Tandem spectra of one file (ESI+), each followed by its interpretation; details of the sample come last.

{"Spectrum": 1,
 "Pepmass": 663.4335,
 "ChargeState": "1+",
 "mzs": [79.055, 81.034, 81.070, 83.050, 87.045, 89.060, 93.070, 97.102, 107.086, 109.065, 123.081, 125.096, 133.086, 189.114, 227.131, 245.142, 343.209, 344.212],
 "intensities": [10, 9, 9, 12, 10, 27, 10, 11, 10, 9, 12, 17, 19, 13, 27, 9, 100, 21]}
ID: Low-mass fragments fit 125.096 C8H13O+, 123.081 C8H11O+, 109.065 C7H9O+, 107.086 C8H11+, 97.102 C7H13+, 93.070 C7H9+, 89.060 C4H9O2+, 87.045 C4H7O2+, 83.050 C5H7O+, 81.070 C6H9+, 81.034 C5H5O+, 79.055 C6H7+. No confident formula. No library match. It comes off at 4.3 min.

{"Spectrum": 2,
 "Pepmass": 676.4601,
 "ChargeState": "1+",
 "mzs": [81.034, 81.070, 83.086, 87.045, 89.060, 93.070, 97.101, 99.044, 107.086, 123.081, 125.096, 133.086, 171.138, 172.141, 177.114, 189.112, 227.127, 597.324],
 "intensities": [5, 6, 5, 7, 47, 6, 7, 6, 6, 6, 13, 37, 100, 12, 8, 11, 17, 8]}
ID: Low-mass fragments fit 125.096 C8H13O+, 123.081 C8H11O+, 107.086 C8H11+, 99.044 C5H7O2+, 97.101 C7H13+, 93.070 C7H9+, 89.060 C4H9O2+, 87.045 C4H7O2+, 83.086 C6H11+, 81.070 C6H9+, 81.034 C5H5O+. Candidate ion formulas, none certain: C35H66NO11+ (91% of fragment height). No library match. It comes off at 4.4 min.

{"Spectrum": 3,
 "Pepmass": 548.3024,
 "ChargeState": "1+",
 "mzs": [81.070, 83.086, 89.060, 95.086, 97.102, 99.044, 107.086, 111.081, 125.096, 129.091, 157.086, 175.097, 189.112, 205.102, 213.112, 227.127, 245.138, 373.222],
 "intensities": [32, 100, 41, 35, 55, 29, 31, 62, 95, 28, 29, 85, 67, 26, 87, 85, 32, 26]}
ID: Low-mass fragments fit 157.086 C8H13O3+, 129.091 C7H13O2+, 125.096 C8H13O+, 111.081 C7H11O+, 107.086 C8H11+, 99.044 C5H7O2+, 97.102 C7H13+, 95.086 C7H11+, 89.060 C4H9O2+, 83.086 C6H11+, 81.070 C6H9+. No confident formula. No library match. It comes off at 4.4 min.

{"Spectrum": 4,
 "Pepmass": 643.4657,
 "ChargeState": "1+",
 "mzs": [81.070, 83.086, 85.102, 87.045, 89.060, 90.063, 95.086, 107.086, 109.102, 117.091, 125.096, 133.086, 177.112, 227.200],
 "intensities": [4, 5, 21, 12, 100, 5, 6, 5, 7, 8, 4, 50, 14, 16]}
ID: Low-mass fragments fit 117.091 C6H13O2+, 109.102 C8H13+, 107.086 C8H11+, 95.086 C7H11+, 89.060 C4H9O2+, 87.045 C4H7O2+, 85.102 C6H13+, 83.086 C6H11+. No confident formula. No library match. It comes off at 5.3 min.

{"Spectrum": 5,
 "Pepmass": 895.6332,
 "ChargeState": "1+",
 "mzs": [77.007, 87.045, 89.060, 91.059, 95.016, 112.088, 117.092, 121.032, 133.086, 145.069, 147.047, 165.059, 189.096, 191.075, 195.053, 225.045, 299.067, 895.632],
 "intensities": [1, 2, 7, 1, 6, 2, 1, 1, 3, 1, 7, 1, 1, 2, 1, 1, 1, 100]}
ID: Best ion formula, uncertain: C45H92NaO15+. This ion alone may not settle the call. It comes off at 5.9 min.

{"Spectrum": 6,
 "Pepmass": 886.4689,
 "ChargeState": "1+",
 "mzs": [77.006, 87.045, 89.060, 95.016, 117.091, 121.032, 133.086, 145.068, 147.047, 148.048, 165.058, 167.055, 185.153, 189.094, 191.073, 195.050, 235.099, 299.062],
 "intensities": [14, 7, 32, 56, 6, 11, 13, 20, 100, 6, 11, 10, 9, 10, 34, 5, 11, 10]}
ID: Low-mass fragments fit 117.091 C6H13O2+, 89.060 C4H9O2+, 87.045 C4H7O2+. No confident formula. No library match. It comes off at 6.0 min.

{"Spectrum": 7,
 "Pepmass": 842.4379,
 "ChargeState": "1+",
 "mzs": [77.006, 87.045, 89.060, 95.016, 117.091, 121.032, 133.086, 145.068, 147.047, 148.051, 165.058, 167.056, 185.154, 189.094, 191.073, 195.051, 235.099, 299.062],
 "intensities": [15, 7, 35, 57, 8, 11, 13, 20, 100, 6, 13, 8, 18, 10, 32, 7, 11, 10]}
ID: Low-mass fragments fit 117.091 C6H13O2+, 89.060 C4H9O2+, 87.045 C4H7O2+. No confident formula. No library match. It comes off at 6.0 min.

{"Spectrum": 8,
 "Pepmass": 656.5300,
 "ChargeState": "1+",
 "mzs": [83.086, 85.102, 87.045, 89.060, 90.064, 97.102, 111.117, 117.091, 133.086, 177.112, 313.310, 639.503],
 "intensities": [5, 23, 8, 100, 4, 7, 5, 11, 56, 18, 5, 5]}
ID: Tentatively CCCCCCCCCCCCCCCCOCCOCCOCCOCCOCCOCCOCCOCCOCCO or a related isomer (C34H70O10, [M+NH4]+). Likely class: Organooxygen compounds. Estimated probability 0.67. It comes off at 6.0 min.
Annotated peaks: 83.086: C6H11+; 85.102: C6H13+; 87.045: C4H7O2+; 97.102: C7H13+; 111.117: C8H15+; 117.091: C6H13O2+; 313.310: C20H41O2+; 639.503: C34H71O10+ loss of NH3
Chance of each structure for C34H70O10 [M+NH4]+: 0.67 CCCCCCCCCCCCCCCCOCCOCCOCCOCCOCCOCCOCCOCCOCCO; 0.33 other

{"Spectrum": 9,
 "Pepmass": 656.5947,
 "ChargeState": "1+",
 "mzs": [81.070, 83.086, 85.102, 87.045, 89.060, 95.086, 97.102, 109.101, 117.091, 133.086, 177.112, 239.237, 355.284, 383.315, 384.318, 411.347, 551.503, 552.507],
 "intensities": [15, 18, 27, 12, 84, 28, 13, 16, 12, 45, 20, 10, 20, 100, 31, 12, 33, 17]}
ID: Low-mass fragments fit 117.091 C6H13O2+, 109.101 C8H13+, 97.102 C7H13+, 95.086 C7H11+, 89.060 C4H9O2+, 87.045 C4H7O2+, 85.102 C6H13+, 83.086 C6H11+, 81.070 C6H9+. No confident formula. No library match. It comes off at 6.6 min.

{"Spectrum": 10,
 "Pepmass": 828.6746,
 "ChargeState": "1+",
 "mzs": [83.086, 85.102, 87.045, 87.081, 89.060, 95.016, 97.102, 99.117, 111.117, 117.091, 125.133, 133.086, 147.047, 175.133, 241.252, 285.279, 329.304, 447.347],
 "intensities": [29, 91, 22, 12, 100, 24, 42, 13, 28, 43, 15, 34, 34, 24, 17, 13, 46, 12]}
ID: Best ion formula, uncertain: C44H94NO12+. A better scan would help confirm this. Estimated probability 0.70. It comes off at 6.7 min.
Annotated peaks: 83.086: C6H11+; 85.102: C6H13+; 87.045: C4H7O2+; 87.081: C5H11O+; 97.102: C7H13+; 99.117: C7H15+; 111.117: C8H15+; 117.091: C6H13O2+; 125.133: C9H17+; 175.133: C9H19O3+; 241.252: C16H33O+; 285.279: C18H37O2+; 329.304: C20H41O3+; 447.347: C28H47O4+

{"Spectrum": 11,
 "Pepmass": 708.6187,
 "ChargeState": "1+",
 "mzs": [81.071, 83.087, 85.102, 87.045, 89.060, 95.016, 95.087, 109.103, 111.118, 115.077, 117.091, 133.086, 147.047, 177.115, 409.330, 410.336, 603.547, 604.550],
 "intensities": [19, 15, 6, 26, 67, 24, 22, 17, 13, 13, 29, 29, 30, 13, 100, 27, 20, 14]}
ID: Low-mass fragments fit 117.091 C6H13O2+, 89.060 C4H9O2+, 87.045 C4H7O2+. No confident formula. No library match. It comes off at 6.8 min.

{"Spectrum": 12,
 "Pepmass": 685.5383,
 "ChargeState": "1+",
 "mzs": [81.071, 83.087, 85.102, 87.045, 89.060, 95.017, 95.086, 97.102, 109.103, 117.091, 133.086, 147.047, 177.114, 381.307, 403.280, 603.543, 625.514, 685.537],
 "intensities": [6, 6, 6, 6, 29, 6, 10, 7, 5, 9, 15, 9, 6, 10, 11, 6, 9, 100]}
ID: The ion is C41H74NaO6+. A better scan would help confirm this. It comes off at 6.8 min.

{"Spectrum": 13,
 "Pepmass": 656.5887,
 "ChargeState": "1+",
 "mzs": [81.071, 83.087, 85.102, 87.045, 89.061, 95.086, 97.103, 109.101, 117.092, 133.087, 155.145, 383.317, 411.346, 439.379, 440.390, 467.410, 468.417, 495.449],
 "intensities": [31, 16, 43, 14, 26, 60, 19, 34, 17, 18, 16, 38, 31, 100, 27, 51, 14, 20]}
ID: Low-mass fragments fit 109.101 C8H13+, 95.086 C7H11+, 85.102 C6H13+, 81.071 C6H9+. No confident formula. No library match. It comes off at 7.4 min.

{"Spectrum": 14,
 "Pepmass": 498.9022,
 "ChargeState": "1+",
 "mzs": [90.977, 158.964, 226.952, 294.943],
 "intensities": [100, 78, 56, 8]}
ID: Reads as salt cluster ion (C7H3O10F6Na6+). Estimated probability 0.96. It comes off at 7.4 min.

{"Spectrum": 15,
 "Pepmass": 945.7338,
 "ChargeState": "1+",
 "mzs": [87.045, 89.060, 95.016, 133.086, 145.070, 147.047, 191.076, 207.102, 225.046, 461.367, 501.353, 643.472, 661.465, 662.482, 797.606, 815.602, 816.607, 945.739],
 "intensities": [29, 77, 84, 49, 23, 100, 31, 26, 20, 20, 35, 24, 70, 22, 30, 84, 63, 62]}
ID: Low-mass fragments fit 89.060 C4H9O2+. No confident formula. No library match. It comes off at 7.4 min.

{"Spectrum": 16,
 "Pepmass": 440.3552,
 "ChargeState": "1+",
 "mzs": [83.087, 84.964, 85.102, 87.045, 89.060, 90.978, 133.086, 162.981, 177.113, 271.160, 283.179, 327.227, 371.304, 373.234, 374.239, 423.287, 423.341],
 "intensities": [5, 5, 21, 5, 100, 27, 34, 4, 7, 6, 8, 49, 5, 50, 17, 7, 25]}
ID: Ion C22H50NO7+, likely [M+NH4]+ of C22H46O7; structure open. It comes off at 7.6 min.

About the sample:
Listed for the study as a whole: Homo sapiens, environmental samples
MS platform: Orbitrap (Q-Exactive)
Study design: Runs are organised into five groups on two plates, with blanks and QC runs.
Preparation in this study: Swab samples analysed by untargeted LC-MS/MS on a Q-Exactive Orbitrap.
Run details: material: swab
